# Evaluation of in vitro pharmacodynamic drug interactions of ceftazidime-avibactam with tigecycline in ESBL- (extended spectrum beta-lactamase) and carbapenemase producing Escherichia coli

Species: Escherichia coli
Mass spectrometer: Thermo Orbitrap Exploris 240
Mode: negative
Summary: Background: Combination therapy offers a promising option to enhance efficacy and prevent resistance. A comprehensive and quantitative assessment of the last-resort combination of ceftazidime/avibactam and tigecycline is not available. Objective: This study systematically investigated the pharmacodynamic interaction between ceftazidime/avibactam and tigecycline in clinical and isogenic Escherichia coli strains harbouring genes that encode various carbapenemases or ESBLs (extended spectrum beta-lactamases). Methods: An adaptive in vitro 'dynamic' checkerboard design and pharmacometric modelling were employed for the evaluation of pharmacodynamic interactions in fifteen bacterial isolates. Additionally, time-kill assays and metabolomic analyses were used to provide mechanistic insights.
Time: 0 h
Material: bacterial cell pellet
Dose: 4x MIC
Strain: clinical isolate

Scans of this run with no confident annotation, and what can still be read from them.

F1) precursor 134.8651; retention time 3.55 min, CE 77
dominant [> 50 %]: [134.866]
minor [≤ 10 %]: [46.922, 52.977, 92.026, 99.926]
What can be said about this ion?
Likely inorganic or metal-containing ion. Confidence 0.65. The spectrum may be mixed.

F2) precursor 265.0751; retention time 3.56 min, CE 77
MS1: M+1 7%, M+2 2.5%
dominant [> 50 %]: [59.014 [C2H3O2-]]
intermediate [10–50 %]: [96.960 [HO4S-]]
minor [≤ 10 %]: [50.945, 79.957]
Which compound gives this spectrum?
Likely formula C10H18O6S ([M-H]-, ion C10H17O6S-). A better scan would help confirm this. Confidence 0.78.

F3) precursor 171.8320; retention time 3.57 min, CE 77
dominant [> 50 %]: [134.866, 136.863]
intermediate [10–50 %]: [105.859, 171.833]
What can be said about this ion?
Likely inorganic or metal-containing ion. A better scan would help confirm this. Confidence 0.78.

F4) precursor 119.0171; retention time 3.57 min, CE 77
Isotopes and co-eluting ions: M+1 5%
dominant [> 50 %]: [76.970 [CHO2S- (loss of C3H6)], 119.017 [precursor]]
intermediate [10–50 %]: [59.967, 60.975 [CHOS- (loss of C3H6O)]]
minor [≤ 10 %]: [101.007 [C4H5OS- (loss of H2O)]]
What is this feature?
Tentative composition C4H7O2S-. Confidence 0.51.

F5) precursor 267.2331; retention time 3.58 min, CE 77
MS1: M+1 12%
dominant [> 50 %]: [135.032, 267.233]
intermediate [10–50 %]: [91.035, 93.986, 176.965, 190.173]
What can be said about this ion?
Tentative composition C17H31O2-. Some main peaks are unassigned, so the spectrum may be mixed.

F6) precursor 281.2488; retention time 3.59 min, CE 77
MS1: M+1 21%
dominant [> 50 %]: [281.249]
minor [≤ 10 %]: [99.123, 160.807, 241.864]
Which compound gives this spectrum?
Ion formula C18H33O2-; adduct and structure open. Possibly formed in the source.

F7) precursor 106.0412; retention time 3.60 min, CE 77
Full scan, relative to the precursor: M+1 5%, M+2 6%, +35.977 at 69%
dominant [> 50 %]: [106.041 [precursor]]
intermediate [10–50 %]: [41.015, 54.929, 65.015 [C3HN2- (loss of C2H3N)], 99.080]
Best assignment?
Likely formula C5H5N3 ([M-H]-, ion C5H4N3-). Confidence 0.89.

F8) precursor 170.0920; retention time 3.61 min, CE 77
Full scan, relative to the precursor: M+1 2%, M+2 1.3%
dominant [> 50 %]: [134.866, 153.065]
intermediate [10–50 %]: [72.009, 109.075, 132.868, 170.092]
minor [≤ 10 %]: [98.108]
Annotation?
Mass differences fit NH3 to 153.065.

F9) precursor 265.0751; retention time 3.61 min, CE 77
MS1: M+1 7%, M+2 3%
dominant [> 50 %]: [59.014 [C2H3O2-]]
intermediate [10–50 %]: [96.960 [HO4S-]]
minor [≤ 10 %]: [207.094]
What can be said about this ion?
Likely formula C10H18O6S ([M-H]-, ion C10H17O6S-). Confidence 0.71.

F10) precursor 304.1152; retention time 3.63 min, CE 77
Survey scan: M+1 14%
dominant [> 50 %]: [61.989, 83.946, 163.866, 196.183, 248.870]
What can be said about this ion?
Tentative composition C11H18N3O7-. A better scan would help confirm this. Some main peaks are unassigned, so the spectrum may be mixed.

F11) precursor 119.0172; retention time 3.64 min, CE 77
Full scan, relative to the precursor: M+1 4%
dominant [> 50 %]: [76.970 [CHO2S- (loss of C3H6)], 119.017 [precursor]]
intermediate [10–50 %]: [59.968, 60.975 [CHOS- (loss of C3H6O)], 101.007 [C4H5OS- (loss of H2O)]]
minor [≤ 10 %]: [49.019]
Best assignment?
Tentative composition C4H7O2S-. Confidence 0.51.

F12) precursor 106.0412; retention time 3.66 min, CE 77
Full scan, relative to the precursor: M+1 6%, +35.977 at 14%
dominant [> 50 %]: [106.041 [precursor]]
intermediate [10–50 %]: [41.015, 61.908, 65.015 [C3HN2- (loss of C2H3N)]]
minor [≤ 10 %]: [67.924]
What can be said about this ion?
Likely formula C5H5N3 ([M-H]-, ion C5H4N3-). Confidence 0.89.

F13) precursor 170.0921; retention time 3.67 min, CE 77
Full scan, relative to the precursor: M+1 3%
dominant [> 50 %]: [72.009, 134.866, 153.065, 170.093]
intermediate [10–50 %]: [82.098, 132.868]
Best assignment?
Mass differences fit NH3 to 153.065.

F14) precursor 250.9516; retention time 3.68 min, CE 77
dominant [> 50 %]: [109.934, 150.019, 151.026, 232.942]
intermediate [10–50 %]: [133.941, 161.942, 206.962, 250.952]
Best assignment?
Likely inorganic or metal-containing ion. A better scan would help confirm this. Confidence 0.78.

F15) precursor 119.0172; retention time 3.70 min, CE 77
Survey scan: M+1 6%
dominant [> 50 %]: [119.017 [precursor]]
intermediate [10–50 %]: [60.975 [CHOS- (loss of C3H6O)], 76.970 [CHO2S- (loss of C3H6)]]
minor [≤ 10 %]: [88.007]
Annotation?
Tentative composition C4H7O2S-. Confidence 0.52.
